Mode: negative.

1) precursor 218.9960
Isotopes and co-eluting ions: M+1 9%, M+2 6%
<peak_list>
<peak peak_mz="218.996" y="19.1" annotation="C7H7O6S- precursor"/>
<peak peak_mz="203.975" y="10.0"/>
<peak peak_mz="174.102" y="4.3"/>
<peak peak_mz="165.041" y="16.3"/>
<peak peak_mz="144.045" y="7.0"/>
<peak peak_mz="141.020" y="4.8" annotation="C6H5O4- loss of CH2O2S"/>
<peak peak_mz="136.075" y="10.0"/>
<peak peak_mz="130.042" y="6.3"/>
<peak peak_mz="125.019" y="5.5"/>
<peak peak_mz="124.021" y="31.4"/>
<peak peak_mz="124.017" y="100.0"/>
<peak peak_mz="123.058" y="5.5"/>
<peak peak_mz="123.030" y="5.0"/>
<peak peak_mz="123.009" y="32.6"/>
<peak peak_mz="115.057" y="9.3"/>
<peak peak_mz="108.045" y="7.8"/>
<peak peak_mz="96.958" y="9.5"/>
<peak peak_mz="80.964" y="4.3" annotation="HO3S- loss of C7H6O3"/>
</peak_list>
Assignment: C7H7O6S-; most likely C7H8O6S as [M-H]-. No structure assigned. (p = 0.82). Retention time: 1.8 min. CE 15.
Structure candidates for C7H8O6S [M-H]-, most likely first: 3,4-dihydroxy-5-methoxybenzenesulfonic acid, COc1cc(S(=O)(=O)O)cc(O)c1O (0.14); 2-methylpyrogallol sulfate, COc1c(O)cccc1OS(=O)(=O)O (0.13); Methylpyrogallol sulfate 2, COc1cccc(OS(=O)(=O)O)c1O (0.09); Methylpyrogallol sulfate 1, COc1cccc(O)c1OS(=O)(=O)O (0.04); other (0.60)

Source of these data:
Mass spectrometer: Waters SYNAPT G2-S
